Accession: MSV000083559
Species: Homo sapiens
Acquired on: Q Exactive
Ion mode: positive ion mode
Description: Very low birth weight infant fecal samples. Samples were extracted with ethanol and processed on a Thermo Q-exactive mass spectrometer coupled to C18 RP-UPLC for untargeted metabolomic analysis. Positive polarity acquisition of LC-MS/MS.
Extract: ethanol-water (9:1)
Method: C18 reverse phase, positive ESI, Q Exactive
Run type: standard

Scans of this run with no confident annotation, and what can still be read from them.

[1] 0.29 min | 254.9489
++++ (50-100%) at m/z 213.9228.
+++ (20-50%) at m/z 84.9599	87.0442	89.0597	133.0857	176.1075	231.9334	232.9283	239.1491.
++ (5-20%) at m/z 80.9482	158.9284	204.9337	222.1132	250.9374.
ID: Likely inorganic or metal-containing ion.

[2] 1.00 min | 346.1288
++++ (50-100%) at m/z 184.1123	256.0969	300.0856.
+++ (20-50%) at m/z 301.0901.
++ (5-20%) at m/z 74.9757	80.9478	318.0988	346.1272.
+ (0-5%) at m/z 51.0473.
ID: Precursor loses C2H6O to 300.0856. Fragments: 300.0856 C16H14NO5+, 184.1123 C13H14N+. Likely formula C18H19NO6 ([M+H]+, ion C18H20NO6+).

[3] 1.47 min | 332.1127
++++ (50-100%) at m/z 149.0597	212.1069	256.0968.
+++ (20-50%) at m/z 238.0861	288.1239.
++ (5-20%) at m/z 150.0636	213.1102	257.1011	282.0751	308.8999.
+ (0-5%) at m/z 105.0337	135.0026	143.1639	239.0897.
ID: Precursor loses CO2 to 288.1239. Peaks explained: 212.1069 C14H14NO+, 149.0597 C9H9O2+. Best ion formula, uncertain: C17H18NO6+.

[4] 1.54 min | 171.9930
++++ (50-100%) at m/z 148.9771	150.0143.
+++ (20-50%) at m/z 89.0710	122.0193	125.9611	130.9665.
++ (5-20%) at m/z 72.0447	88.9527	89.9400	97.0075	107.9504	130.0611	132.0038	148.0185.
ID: Likely inorganic or metal-containing ion. This scan alone may not settle the call.

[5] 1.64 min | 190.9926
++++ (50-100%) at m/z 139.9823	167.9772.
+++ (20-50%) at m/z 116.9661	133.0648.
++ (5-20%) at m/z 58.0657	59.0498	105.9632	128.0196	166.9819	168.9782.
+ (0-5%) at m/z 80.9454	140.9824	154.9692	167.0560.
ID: Likely inorganic or metal-containing ion.

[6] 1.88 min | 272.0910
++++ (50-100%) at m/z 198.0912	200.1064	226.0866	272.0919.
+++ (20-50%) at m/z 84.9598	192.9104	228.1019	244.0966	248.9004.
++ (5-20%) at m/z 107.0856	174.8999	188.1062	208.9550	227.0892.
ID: Precursor loses CO to 244.0966, CO2 to 228.1019, CH2O2 to 226.0866, C2H2O3 to 198.0912. Fragments: 226.0866 C14H12NO2+, 200.1064 C13H14NO+, 198.0912 C13H12NO+. Likely formula C15H13NO4 ([M+H]+, ion C15H14NO4+).

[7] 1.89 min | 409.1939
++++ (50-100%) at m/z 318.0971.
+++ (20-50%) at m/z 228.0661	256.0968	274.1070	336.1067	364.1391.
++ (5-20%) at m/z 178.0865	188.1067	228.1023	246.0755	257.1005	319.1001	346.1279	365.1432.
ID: Best ion formula, uncertain: C20H29N2O7+. This scan alone may not settle the call. Much of the strong signal is not assigned to this ion.

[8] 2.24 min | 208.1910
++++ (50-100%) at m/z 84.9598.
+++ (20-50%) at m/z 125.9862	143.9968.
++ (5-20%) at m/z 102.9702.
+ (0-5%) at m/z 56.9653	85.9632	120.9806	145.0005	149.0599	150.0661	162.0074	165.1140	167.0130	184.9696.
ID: Best ion formula, uncertain: C10H26NO3+. The call may need more than this one scan. Much of the strong signal is not assigned to this ion.
